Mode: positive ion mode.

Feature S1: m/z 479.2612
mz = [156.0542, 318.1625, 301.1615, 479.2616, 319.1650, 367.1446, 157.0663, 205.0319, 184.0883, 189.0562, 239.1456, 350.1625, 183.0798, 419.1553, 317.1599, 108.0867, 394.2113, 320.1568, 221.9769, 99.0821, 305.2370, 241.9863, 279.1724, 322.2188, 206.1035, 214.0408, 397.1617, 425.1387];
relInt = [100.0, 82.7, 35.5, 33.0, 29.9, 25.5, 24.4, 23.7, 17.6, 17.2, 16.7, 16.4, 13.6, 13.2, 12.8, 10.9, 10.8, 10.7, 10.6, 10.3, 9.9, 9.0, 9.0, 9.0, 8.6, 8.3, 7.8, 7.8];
ion = ["", "C17H27NaO2S+•", "", "precursor", "", "", "C6H14NaOS+", "", "", "", "", "", "C13H11O+", "", "", "", "", "", "", "", "", "", "", "", "", "", "", ""]
Likely formula C25H44O3S2 ([M+Na]+, ion C25H44NaO3S2+). Another ion of the same compound would help confirm this. Estimated probability 0.74. Elutes at 6.9 min.

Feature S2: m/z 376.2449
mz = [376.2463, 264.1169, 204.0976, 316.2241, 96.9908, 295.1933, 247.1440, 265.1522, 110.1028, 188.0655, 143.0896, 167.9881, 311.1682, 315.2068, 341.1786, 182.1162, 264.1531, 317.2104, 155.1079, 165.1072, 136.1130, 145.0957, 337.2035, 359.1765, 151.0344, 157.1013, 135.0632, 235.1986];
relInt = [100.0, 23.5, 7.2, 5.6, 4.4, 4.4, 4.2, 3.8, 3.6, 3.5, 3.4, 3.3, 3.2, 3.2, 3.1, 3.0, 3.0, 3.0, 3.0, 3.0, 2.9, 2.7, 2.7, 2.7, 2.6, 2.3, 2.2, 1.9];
Tentative composition C20H35NNaO4+. This scan alone may not settle the call. Elutes at 6.9 min.

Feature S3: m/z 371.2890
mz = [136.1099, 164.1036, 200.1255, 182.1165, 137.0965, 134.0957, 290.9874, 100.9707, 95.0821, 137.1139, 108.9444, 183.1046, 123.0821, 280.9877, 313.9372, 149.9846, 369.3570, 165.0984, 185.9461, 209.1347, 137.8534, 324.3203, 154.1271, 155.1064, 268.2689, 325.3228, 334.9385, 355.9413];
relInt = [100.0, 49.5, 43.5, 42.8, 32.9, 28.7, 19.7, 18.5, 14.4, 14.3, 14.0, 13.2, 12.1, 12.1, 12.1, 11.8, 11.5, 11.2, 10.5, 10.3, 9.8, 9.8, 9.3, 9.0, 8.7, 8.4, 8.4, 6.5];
Ion formula C20H39N2O4+; adduct and structure open. Some main peaks are unassigned, so the spectrum may be mixed. Elutes at 6.9 min.

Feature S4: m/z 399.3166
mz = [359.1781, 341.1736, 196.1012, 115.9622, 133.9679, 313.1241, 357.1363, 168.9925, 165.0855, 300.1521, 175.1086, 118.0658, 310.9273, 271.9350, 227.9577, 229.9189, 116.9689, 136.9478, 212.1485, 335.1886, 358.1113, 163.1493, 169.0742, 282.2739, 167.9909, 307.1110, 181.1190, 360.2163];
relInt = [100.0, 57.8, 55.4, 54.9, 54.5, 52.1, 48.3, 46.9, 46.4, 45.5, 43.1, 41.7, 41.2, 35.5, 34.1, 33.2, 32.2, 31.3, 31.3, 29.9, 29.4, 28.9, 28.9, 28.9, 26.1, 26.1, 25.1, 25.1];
Small ions: 163.1493 C12H19+, 118.0658 C8H8N+. No confident formula. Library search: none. Elutes at 6.9 min.

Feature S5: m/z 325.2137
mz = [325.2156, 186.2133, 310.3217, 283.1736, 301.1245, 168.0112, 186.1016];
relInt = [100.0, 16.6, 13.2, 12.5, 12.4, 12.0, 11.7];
Ion formula C20H30NaO2+; adduct and structure open. Another ion of the same compound would help confirm this. Elutes at 6.9 min.

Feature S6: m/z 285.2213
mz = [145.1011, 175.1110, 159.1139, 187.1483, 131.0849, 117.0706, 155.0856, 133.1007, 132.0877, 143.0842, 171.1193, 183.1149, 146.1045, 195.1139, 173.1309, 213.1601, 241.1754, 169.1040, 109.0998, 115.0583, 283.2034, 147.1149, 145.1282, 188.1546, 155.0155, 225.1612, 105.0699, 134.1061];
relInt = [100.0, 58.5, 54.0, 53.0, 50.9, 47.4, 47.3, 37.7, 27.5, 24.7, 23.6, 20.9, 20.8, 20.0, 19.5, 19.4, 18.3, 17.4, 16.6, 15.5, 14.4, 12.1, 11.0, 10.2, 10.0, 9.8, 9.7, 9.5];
ion = ["C11H13+ loss of C9H16O", "C12H15O+ loss of C8H14", "", "C14H19+ loss of C6H10O", "C10H11+ loss of C10H18O", "C9H9+ loss of C11H20O", "C12H11+ loss of C8H18O", "C10H13+ loss of C10H16O", "", "", "", "", "", "", "", "", "", "", "", "", "", "", "", "C14H20+•", "", "", "C8H9+ loss of C12H20O", ""]
Ion formula C20H29O+; adduct and structure open. This scan alone may not settle the call. Estimated probability 0.98. Elutes at 7.0 min.
Structure candidates, most likely first: 30% 7alpha-hydroxydehydroabietinol, CC(C)c1ccc2c(c1)C(O)CC1C(C)(CO)CCCC21C as [M+H-H2O]+; 20% Dehydroabietal, CC(C)c1ccc2c(c1)CCC1C(C)(C=O)CCCC21C as [M+H]+; 3% C=C(C)c1ccc2c(c1)CCC1C(C)(CO)CCCC21C as [M+H]+; 47% not listed

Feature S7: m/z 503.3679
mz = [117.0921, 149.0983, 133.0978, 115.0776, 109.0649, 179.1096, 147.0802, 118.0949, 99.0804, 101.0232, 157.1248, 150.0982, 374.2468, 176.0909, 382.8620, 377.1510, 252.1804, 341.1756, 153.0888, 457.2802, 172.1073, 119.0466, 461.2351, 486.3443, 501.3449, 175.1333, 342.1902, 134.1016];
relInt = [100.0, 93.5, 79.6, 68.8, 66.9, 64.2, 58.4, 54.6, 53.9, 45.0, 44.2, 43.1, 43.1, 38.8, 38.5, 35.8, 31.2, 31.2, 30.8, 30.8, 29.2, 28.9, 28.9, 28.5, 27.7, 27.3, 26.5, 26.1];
Neutral losses: NH3 to 486.3443. Small ions: 117.0921 C6H13O2+, 101.0232 C4H5O3+. No confident formula. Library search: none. Elutes at 7.1 min.

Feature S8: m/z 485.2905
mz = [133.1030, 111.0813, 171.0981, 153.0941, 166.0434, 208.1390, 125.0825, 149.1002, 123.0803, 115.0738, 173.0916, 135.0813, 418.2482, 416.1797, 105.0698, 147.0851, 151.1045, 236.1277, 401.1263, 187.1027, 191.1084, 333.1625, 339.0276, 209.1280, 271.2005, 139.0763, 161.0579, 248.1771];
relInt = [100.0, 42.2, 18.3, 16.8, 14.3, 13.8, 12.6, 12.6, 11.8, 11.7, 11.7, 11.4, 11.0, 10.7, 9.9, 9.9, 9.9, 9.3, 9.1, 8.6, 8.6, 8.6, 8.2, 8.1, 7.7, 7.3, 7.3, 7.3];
Tentative composition C29H41O6+. Some main peaks are unassigned, so the spectrum may be mixed. Elutes at 7.1 min.

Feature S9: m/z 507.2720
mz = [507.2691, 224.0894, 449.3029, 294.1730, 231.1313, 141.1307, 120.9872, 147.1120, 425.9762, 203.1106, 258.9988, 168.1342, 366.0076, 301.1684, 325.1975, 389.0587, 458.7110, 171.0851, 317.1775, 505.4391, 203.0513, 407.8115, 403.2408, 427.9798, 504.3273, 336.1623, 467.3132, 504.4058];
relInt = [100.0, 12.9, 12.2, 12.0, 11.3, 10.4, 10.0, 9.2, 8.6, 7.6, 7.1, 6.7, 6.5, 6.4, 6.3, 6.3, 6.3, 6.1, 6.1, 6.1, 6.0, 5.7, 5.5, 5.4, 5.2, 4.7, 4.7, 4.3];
Tentative composition C29H40NaO6+. Another ion of the same compound would help confirm this. Elutes at 7.1 min.

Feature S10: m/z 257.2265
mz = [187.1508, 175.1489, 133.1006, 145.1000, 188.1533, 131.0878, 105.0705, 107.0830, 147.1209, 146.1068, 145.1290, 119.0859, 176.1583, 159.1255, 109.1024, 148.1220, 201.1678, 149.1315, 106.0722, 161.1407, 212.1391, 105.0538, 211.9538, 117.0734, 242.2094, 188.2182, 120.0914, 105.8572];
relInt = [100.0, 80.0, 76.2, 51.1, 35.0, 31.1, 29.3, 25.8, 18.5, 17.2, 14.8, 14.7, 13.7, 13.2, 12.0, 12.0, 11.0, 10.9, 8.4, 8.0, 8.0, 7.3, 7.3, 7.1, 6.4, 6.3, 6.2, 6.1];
Tentative composition C19H29+. May be an in-source fragment. Some main peaks are unassigned, so the spectrum may be mixed. Elutes at 7.1 min.

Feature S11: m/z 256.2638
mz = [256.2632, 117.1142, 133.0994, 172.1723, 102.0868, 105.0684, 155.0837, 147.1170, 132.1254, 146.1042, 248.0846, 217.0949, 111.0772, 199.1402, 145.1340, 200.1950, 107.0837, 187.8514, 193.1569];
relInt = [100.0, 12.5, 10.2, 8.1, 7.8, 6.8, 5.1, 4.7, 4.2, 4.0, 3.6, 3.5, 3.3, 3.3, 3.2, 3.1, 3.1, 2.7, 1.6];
Tentative composition C16H34NO+. This scan alone may not settle the call. Elutes at 7.2 min.

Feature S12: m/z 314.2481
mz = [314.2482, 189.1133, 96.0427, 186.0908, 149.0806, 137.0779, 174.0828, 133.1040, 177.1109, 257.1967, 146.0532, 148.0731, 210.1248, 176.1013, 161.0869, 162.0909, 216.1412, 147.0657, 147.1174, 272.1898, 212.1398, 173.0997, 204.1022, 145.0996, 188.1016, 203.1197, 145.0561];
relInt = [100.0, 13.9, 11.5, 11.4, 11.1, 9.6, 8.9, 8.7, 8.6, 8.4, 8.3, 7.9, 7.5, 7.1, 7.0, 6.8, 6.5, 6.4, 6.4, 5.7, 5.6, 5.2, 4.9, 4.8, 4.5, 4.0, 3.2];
Tentative composition C21H32NO+. This scan alone may not settle the call. Elutes at 7.2 min.

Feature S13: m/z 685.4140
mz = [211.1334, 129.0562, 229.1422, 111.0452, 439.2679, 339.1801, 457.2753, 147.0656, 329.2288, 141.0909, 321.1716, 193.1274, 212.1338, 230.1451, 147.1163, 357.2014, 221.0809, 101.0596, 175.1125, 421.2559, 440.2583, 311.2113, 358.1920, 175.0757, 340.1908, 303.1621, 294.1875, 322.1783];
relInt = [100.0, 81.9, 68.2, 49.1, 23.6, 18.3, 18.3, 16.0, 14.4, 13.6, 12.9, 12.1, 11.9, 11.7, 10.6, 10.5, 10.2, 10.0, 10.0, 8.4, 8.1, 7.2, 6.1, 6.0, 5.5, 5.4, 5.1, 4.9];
ion = ["C12H19O3+", "", "C12H21O4+", "C6H7O2+", "C24H39O7+", "C18H27O6+", "", "C6H11O4+", "C25H29+", "C8H13O2+", "C18H25O5+", "", "", "", "C11H15+", "", "C12H13O4+", "C5H9O2+", "C12H15O+", "C24H37O6+", "", "", "", "C11H11O2+", "", "", "", ""]
Tentative composition C36H61O12+. Estimated probability 0.77. Elutes at 7.3 min.
Structure candidates for C36H60O12 [M+H]+, most likely first: 13% O=C1CCCCC(=O)OCCCCCCOC(=O)CCCCC(=O)OCCCCCCOC(=O)CCCCC(=O)OCCCCCCO1 (in silico); 87% not listed

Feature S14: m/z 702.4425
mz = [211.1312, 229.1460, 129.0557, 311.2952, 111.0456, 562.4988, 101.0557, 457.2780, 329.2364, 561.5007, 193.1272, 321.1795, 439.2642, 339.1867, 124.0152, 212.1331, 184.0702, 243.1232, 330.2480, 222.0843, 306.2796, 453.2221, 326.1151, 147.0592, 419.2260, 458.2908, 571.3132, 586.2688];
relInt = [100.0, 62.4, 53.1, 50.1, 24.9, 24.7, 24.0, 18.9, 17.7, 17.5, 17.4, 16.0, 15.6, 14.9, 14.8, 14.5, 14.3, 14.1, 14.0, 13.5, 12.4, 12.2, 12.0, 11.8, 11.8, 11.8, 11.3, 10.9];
ion = ["", "C15H19NO+•", "C6H9O3+", "C20H39O2+", "", "", "", "C24H41O8+", "C21H31NO2+•", "", "", "", "", "", "C6H4O3+•", "", "", "C12H19O5+", "", "", "C20H36NO+", "", "C19H18O5+•", "", "C20H35O9+", "C24H42O8+•", "C29H47O11+ loss of C7H17NO", ""]
Tentative composition C36H64NO12+. This scan alone may not settle the call. Estimated probability 0.76. Elutes at 7.3 min.

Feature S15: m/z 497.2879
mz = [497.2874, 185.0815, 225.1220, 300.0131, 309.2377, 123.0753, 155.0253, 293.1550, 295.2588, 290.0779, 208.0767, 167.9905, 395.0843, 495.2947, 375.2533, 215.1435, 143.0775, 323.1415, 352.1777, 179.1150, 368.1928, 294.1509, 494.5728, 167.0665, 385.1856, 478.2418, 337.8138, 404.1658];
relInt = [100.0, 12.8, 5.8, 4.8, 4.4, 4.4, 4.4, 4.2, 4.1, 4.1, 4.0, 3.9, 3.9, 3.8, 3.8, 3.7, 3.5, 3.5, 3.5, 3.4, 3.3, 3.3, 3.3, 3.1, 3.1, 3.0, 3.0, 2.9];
Tentative composition C28H42NaO6+. Another ion of the same compound would help confirm this. Elutes at 7.3 min.

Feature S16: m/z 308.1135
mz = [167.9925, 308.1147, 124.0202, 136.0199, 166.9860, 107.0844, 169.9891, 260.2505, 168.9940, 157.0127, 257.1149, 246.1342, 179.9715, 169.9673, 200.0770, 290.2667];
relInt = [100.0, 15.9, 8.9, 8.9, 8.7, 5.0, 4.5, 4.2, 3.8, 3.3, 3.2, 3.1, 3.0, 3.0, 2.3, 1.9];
Reads as metal adduct ion. Estimated probability 0.52. Elutes at 7.4 min.

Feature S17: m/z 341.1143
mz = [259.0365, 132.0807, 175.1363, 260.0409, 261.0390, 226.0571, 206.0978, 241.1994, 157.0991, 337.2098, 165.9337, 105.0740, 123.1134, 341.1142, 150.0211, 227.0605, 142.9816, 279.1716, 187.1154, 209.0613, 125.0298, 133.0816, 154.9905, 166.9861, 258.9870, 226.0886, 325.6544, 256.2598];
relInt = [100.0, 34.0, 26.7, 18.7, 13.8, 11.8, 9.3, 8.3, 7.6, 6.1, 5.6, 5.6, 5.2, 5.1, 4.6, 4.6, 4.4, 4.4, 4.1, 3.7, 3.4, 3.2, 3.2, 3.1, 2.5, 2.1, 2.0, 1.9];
ion = ["C13H11N2S2+ loss of C6H10", "C9H10N+", "C12H17N+•", "", "", "C13H10N2S+•", "C15H12N+ loss of C4H9NS2", "", "", "", "", "C5H13S+", "", "precursor", "", "", "", "", "", "", "", "", "", "", "", "", "", ""]
Likely formula C19H20N2S2 ([M+H]+, ion C19H21N2S2+). Class: Benzothiazoles. This scan alone may not settle the call. Estimated probability 0.90. Elutes at 7.5 min.

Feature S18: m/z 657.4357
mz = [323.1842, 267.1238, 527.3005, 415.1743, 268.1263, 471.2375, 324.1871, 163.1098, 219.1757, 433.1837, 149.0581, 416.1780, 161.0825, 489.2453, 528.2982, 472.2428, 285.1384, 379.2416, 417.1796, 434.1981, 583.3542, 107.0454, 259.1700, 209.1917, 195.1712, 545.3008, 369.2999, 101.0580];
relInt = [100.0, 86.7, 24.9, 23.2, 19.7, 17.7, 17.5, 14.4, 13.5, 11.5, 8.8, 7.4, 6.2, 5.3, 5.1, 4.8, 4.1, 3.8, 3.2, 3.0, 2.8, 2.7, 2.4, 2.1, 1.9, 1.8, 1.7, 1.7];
ion = ["C18H27O5+", "C14H19O5+", "C31H43O7+ loss of C8H18O", "C23H27O7+", "", "C27H35O7+ loss of C12H26O", "", "", "C15H23O+", "C23H29O8+", "", "", "", "C27H37O8+ loss of C12H24", "", "", "", "", "", "", "", "", "", "", "", "", "", ""]
Tentatively CC(C)(C)c1cc(CCC(=O)OCC(CO)(CO)COC(=O)CCc2cc(C(C)(C)C)c(O)c(C(C)(C)C)c2)cc(C(C)(C)C)c1O (C39H60O8, [M+H]+). Class: Benzene and substituted derivatives. Estimated probability 0.64. Elutes at 7.5 min.
Structure candidates for C39H60O8 [M+H]+, most likely first: 64% CC(C)(C)c1cc(CCC(=O)OCC(CO)(CO)COC(=O)CCc2cc(C(C)(C)C)c(O)c(C(C)(C)C)c2)cc(C(C)(C)C)c1O; 7% CC(C)(C)c1cc(CCC(=O)OCC(C)(COC(=O)CCc2cc(C(C)(C)C)c(O)c(C(C)(C)C)c2)C(O)O)cc(C(C)(C)C)c1O; 29% not listed

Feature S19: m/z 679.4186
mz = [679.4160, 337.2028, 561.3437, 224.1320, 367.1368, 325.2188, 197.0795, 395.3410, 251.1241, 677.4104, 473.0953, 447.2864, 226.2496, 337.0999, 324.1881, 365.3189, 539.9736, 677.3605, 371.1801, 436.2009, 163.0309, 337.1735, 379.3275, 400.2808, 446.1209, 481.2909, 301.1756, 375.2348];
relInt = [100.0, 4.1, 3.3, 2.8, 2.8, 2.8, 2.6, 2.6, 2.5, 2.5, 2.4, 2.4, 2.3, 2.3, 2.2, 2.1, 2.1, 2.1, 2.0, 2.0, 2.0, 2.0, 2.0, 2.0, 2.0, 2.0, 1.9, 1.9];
ion = ["precursor", "C19H29O5+", "", "", "", "C22H29O2+", "", "", "C12H20NaO4+", "", "", "", "", "", "C25H24+•", "", "", "", "", "", "", "", "", "", "", "C28H42NaO5+ loss of C11H18O3", "C17H26NaO3+", ""]
Tentatively CC(C)(C)c1cc(CCC(=O)OCC(CO)(CO)COC(=O)CCc2cc(C(C)(C)C)c(O)c(C(C)(C)C)c2)cc(C(C)(C)C)c1O (C39H60O8, [M+Na]+). Class: Benzene and substituted derivatives. Another ion of the same compound would help confirm this. Estimated probability 0.59. Elutes at 7.5 min.

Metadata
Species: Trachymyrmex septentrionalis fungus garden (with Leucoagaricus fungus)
Mass spectrometer: maXis
Sample metadata: setting: Georgia (colony collection site); health: healthy; latitude and longitude as deposited: 33.08 N, 81.77 W; material: fungus garden; method: UPLC C18 reversed phase, maXis Q-TOF, ESI positive; extract: dichloromethane-methanol 2:1
Data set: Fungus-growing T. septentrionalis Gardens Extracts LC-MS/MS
Tags: Trachymyrmex septentrionalis
